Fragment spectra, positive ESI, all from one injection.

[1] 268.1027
117.0890 5
136.0617 100 C5H6N5+
137.0608 11
155.0072 3
157.0363 7
159.0001 4
165.0462 7
177.9936 5
181.1193 5
187.9823 7
193.0402 7
193.9962 5
194.9987 13
199.9748 5
210.9581 7
213.0047 9
236.0442 5
247.0013 5
248.9890 3
268.1062 27 precursor
Call: Ion C10H14N5O4+, likely [M+H]+ of C10H13N5O4; structure open. Likely class: Purine nucleosides. A better scan would help confirm this. (p = 0.85). It comes off at 0.5 min.
Candidates for C10H13N5O4 [M+H]+, with the chance of each: Adenosine, Nc1ncnc2c1ncn2C1OC(CO)C(O)C1O, p=27% | 4-(6-aminopurin-9-yl)-2-(hydroxymethyl)oxolane-3,4-diol, Nc1ncnc2c1ncn2C1(O)COC(CO)C1O, p=3% | 2-(6-aminopurin-9-yl)-5-(hydroxymethyl)oxolane-2,3-diol, Nc1ncnc2c1ncn2C1(O)OC(CO)CC1O, p=3% | not listed, p=67%

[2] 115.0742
75.0253 14
97.0631 21 C6H9O+ loss of H2O
115.0744 100 precursor
Call: Ion C6H11O2+, likely [M+H]+ of C6H10O2; structure open. A better scan would help confirm this. (p = 0.90). It comes off at 0.6 min.
Candidates for C6H10O2 [M+H]+, with the chance of each: Cyclopentanecarboxylic acid, O=C(O)C1CCCC1, p=15% | Gamma-Caprolactone, CCC1CCC(=O)O1, p=4% | not listed, p=81%

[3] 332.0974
85.0266 7 C4H5O2+
101.0242 5 C4H5O3+
105.0326 100 C7H5O+
106.0346 7
112.9917 4
119.0311 6
123.0409 10
124.0449 8
127.0752 8 C7H11O2+
129.0211 5
142.0514 6
147.0251 7
148.0283 8
149.0569 17
161.9529 7
166.9329 7
178.9574 4
194.9645 9
197.0078 9 C8H5O6+
212.9799 4
216.0286 5 C11H6NO4+
229.0312 4
242.0246 7
269.0552 4
276.8561 6
278.8103 5
279.0431 5
285.0030 6
297.0176 8
297.0550 41
315.0760 7
Call: [M+NH4]+ of C13H14O9; best candidate, uncertain: 2-benzoyloxy-3,4,5-trihydroxyhexanedioic acid, O=C(OC(C(=O)O)C(O)C(O)C(O)C(=O)O)c1ccccc1. A better scan would help confirm this. (p = 0.52). It comes off at 1.1 min.
Candidates for C13H14O9 [M+NH4]+, with the chance of each: 2-benzoyloxy-3,4,5-trihydroxyhexanedioic acid, O=C(OC(C(=O)O)C(O)C(O)C(O)C(=O)O)c1ccccc1, p=52% | not listed, p=48%

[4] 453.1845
83.0485 4 C5H7O+
146.0541 9
160.0735 26
166.0336 11 C4H8NO6+
187.0730 6 C12H11O2+
190.1069 10 C8H16NO4+
195.0291 7 C9H7O5+
202.0401 10
205.1332 19 C12H17N2O+
213.0399 11 C9H9O6+
221.0828 6
231.0562 6
247.0743 5
256.8862 4
266.9735 5
272.1063 5 C19H14NO+
277.1218 10 C19H17O2+
281.1378 6 C15H21O5+
284.1480 5 C14H22NO5+
303.9683 11
306.9998 6
309.1131 7 C19H17O4+
335.0721 11 C16H15O8+
337.0708 9
354.1063 8
355.0886 8
387.0023 9
390.1208 5
395.9723 10
401.0905 8
408.1042 8
409.1190 9 C18H21N2O9+ loss of C3H8
409.1953 19 C20H29N2O7+ loss of CO2
432.9792 7
435.1776 6 C21H27N2O8+ loss of H2O
453.1834 100 precursor
Call: Ion C21H29N2O9+, likely [M+H]+ of C21H28N2O9; structure open. A better scan would help confirm this. (p = 0.89). It comes off at 1.3 min.
Candidates for C21H28N2O9 [M+H]+, with the chance of each: CN(C)CCc1c[nH]c2ccc(OC3OC(COC(=O)CC(=O)O)C(O)C(O)C3O)cc12 (in silico), p=10% | CN(C)CCc1c[nH]c2cccc(OC3OC(COC(=O)CC(=O)O)C(O)C(O)C3O)c12 (in silico), p=5% | not listed, p=85%

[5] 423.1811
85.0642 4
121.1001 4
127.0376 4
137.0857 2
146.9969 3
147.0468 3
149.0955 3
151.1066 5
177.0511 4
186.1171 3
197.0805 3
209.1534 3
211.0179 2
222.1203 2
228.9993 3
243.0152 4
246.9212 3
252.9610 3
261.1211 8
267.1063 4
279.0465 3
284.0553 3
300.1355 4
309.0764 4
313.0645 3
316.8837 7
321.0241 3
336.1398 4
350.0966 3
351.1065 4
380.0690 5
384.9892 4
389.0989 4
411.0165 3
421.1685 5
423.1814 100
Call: Ion formula C16H32NaO11+; adduct and structure open. This ion alone may not settle the call. It comes off at 1.3 min.

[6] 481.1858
145.0131 6 C5H5O5+
145.0500 5 C6H9O4+
147.1147 6
150.0798 7
170.0508 5
170.9954 5
177.0025 6 C5H5O7+
177.0525 8
179.0697 6 C10H11O3+
181.1185 6 C9H18NaO2+
182.1185 5
225.1073 5 C10H18NaO4+
226.0663 5
232.0605 6
259.0755 5
261.1257 5
271.9979 9
304.9675 5
319.1378 49
320.1327 14
321.1443 6
328.0635 8
333.0269 7
377.0476 5
383.1493 7 C13H28NaO11+ loss of C5H6O2
394.9959 6
404.9778 7
414.0521 5
415.1272 6
423.1969 5
446.0241 5
463.1722 7
465.2307 5
479.1401 7
479.1840 10
481.1869 100
Call: Ion formula probably C18H34NaO13+. This ion alone may not settle the call. (p = 0.66). It comes off at 1.4 min.

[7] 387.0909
95.0845 4
107.0404 2
117.0334 7 C8H5O+
118.0365 2
131.0472 4
134.0283 2
145.0263 17 C9H5O2+
147.0592 3
149.0587 3
175.1467 3
176.0348 2
177.0546 100 C10H9O3+
178.0572 20
187.0223 2
209.0754 3
223.1017 3
241.0434 2
243.0517 2
250.0575 2
343.1435 4
351.1768 2
371.0605 2
385.1102 4
Call: Ion C16H19O11+, likely [M+H]+ of C16H18O11; structure open. A better scan would help confirm this. (p = 0.92). It comes off at 1.4 min.
Candidates for C16H18O11 [M+H]+, with the chance of each: O-Feruloylgalactaric acid, COc1cc(C=CC(=O)OC(C(=O)O)C(O)C(O)C(O)C(=O)O)ccc1O, p=26% | not listed, p=74%

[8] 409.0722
76.0256 6
81.0673 4
91.0535 5 C7H7+ benzyl/tropylium
116.0179 7
117.0429 9
145.0267 6
147.0403 5 C7H8NaO2+
162.0229 8
174.0931 6
175.0963 7 C8H15O4+
177.0531 65
178.0656 5
187.0178 5
199.0327 19
213.0294 8
214.1041 6
215.0177 5 C8H7O7+
231.1505 5
231.9701 5
233.0204 35
241.0872 5
255.1082 6
259.1029 9
260.1146 9
278.0745 7
288.1494 5
290.0195 5
294.9840 5
304.9728 6
308.0892 5
331.0911 4
333.1802 8
354.0850 5
389.1168 5
407.1689 11
409.0748 100 precursor
Call: [M+Na]+ of C16H18O11, probably O-Feruloylgalactaric acid, COc1cc(C=CC(=O)OC(C(=O)O)C(O)C(O)C(O)C(=O)O)ccc1O. Likely class: Organooxygen compounds. A better scan would help confirm this. (p = 0.80). It comes off at 1.5 min.
Candidates for C16H18O11 [M+Na]+, with the chance of each: O-Feruloylgalactaric acid, COc1cc(C=CC(=O)OC(C(=O)O)C(O)C(O)C(O)C(=O)O)ccc1O, p=80% | not listed, p=20%

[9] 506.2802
85.0290 5 C4H5O2+
89.0585 19 C4H9O2+
91.0650 6
133.0487 4 C5H9O4+
133.0843 17 C6H13O3+
136.0741 4
140.0736 5
163.1096 5 C11H15O+
177.0518 9
177.1104 6 C8H17O4+
193.0497 5 C10H9O4+
196.1519 6
224.1040 5
239.1502 6
245.0742 4
249.0742 11 C13H13O5+
254.9908 6
260.1173 7
284.0197 4
292.0399 5
323.1677 5
327.0870 6
327.2014 100 C14H31O8+
328.1973 18 C13H30NO8+
329.2106 14
335.1110 6
345.1493 6
347.1195 4 C11H23O12+
383.0787 5
404.0349 5
428.1647 5
452.0811 8
459.1711 5
490.1479 5
503.2274 7
506.2802 28 precursor
Call: Ion C20H44NO13+, likely [M+NH4]+ of C20H40O13; structure open. Likely class: Organooxygen compounds. A better scan would help confirm this. (p = 0.87). It comes off at 1.5 min.
Candidates for C20H40O13 [M+NH4]+, with the chance of each: OCCOCCOCCOCCOCCOCCOCCOC1OC(CO)C(O)C(O)C1O (in silico), p=16% | not listed, p=84%

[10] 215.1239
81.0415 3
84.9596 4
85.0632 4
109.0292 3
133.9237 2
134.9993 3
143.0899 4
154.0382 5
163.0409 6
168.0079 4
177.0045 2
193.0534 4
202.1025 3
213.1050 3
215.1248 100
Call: Ion formula probably C9H20NaO4+. This ion alone may not settle the call. It comes off at 1.6 min.

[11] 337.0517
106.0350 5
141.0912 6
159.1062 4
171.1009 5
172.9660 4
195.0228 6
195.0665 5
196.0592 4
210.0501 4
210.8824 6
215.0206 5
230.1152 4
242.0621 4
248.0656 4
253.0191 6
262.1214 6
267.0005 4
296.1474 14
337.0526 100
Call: Ion formula C13H14NaO9+; adduct and structure open. This ion alone may not settle the call. It comes off at 1.6 min.

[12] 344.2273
89.0601 36 C4H9O2+
90.0567 5
91.0551 6 C7H7+
116.9549 4
117.9645 8
131.0354 7
133.0833 20
134.1369 5
135.0812 7 C9H11O+
147.0525 8
163.1103 10 C11H15O+
164.1118 8
177.1082 24
178.0242 4
178.1277 6
192.0381 5
206.0739 5
220.9120 4
222.1373 9
239.1505 5
271.0706 6
283.1760 7 C12H27O7+ loss of C2H7NO
289.1080 5
296.9850 9
297.1961 5
311.0895 5
320.0676 8
326.9854 6
327.0896 6
327.2021 100 C14H31O8+ loss of NH3
328.2003 5
328.8377 4
329.2252 8
344.2231 13 precursor
Call: [M+NH4]+ of C14H30O8, probably heptaethylene glycol, OCCOCCOCCOCCOCCOCCOCCO. Likely class: Organooxygen compounds. A better scan would help confirm this. (p = 0.89). It comes off at 1.6 min.
Candidates for C14H30O8 [M+NH4]+, with the chance of each: heptaethylene glycol, OCCOCCOCCOCCOCCOCCOCCO, p=89% | not listed, p=11%

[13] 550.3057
89.0642 9
133.0844 11 C6H13O3+
167.0710 3
169.0601 4
175.9871 4
177.0551 4
177.1135 6
178.1163 6
193.0605 4
227.1590 4
241.0912 4 C8H17O8+
249.0497 4
256.0880 4
264.0444 5
269.0305 3
293.0195 4
300.1629 5 C11H26NO8+
305.1608 4
333.1542 3
343.0926 4
369.1628 4
371.2281 100 C16H35O9+
372.2286 12
377.0984 5
381.0209 3
382.0984 4
404.1468 4
410.6984 4
448.0572 5
452.9995 4
490.9193 4
518.3015 4
526.9898 10
527.5039 5
548.2516 4
550.3044 39 precursor
Call: Ion C22H48NO14+, likely [M+NH4]+ of C22H44O14; structure open. Likely class: Organooxygen compounds. A better scan would help confirm this. (p = 0.88). It comes off at 1.7 min.
Candidates for C22H44O14 [M+NH4]+, with the chance of each: OCCOCCOCCOCCOCCOCCOCCOCCOC1OC(CO)C(O)C(O)C1O (in silico), p=16% | not listed, p=84%

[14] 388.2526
81.0337 4 C5H5O+
89.0604 22 C4H9O2+
96.0834 5
99.0756 4
110.1052 6
120.0479 4
123.1176 10 C9H15+
128.1070 5 C7H14NO+
133.0867 39 C6H13O3+
148.0515 6
149.0581 6 C9H9O2+
163.1137 5
172.1279 5
177.0561 38
177.1126 19 C8H17O4+
195.1342 6
196.9926 5
200.9492 5
206.0272 6
207.1322 20
208.1437 4
216.9705 5
221.1354 9
225.1470 10 C13H21O3+
231.0463 5
236.9712 4
246.0210 5
248.0384 8
257.0320 4
258.9159 5
285.1014 5
317.0707 6
339.0666 5
371.2259 100 C16H35O9+ loss of NH3
373.2277 8
386.1200 11
Call: Ion formula probably C16H38NO9+. This ion alone may not settle the call. (p = 0.83). It comes off at 1.8 min.

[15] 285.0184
83.0314 4
92.0486 2
93.0539 6
94.8823 2
100.0434 6
108.0436 10 C6H6NO+
120.0888 6
127.0382 5
130.0159 4
137.1338 3
147.0814 6
156.0107 100 C6H6NO2S+
158.0074 10
163.0740 5
175.1120 6
195.1198 6
196.9972 5
209.1331 6
231.1016 4
245.0337 6
249.0620 5
253.1099 4
262.9999 4
267.1750 5
285.0195 57 precursor
Call: Tentatively Sulfaclozine, Nc1ccc(S(=O)(=O)Nc2cncc(Cl)n2)cc1 or a related isomer (C10H9ClN4O2S, [M+H]+). (p = 0.65). It comes off at 1.8 min.
Candidates for C10H9ClN4O2S [M+H]+, with the chance of each: Sulfachloropyridazine, Nc1ccc(S(=O)(=O)Nc2ccc(Cl)nn2)cc1, p=30% | Sulfaclozine, Nc1ccc(S(=O)(=O)Nc2cncc(Cl)n2)cc1, p=18% | not listed, p=52%

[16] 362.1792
85.0281 9 C4H5O2+
105.0645 11
119.0856 8 C9H11+
123.1170 31 C9H15+
125.0599 7 C7H9O2+
126.0611 11
131.0255 7
145.0709 11
147.0684 12
149.0383 8
149.0576 7 C9H9O2+
149.1370 10
151.0779 21
159.0614 9
159.0814 9 C11H11O+
159.1138 20
160.1197 14
167.0407 7
167.0701 21 C9H11O3+
174.9695 7
177.1354 9
187.1131 11
205.1215 58 C13H17O2+
206.1307 27
211.0607 9
217.0346 8 C8H9O7+
218.9137 12
223.1316 100 C13H19O3+
229.0663 9
229.1357 9
240.0589 9
265.1464 8
276.0155 10
309.1408 24
309.2933 10
344.1504 12
Call: Ion formula C16H28NO8+; adduct and structure open. A better scan would help confirm this. (p = 0.91). It comes off at 1.8 min.

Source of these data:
Source: Citrus sinensis
MS platform: maXis 4G
Material: leaf
Extract: ethanol (100%)
Study: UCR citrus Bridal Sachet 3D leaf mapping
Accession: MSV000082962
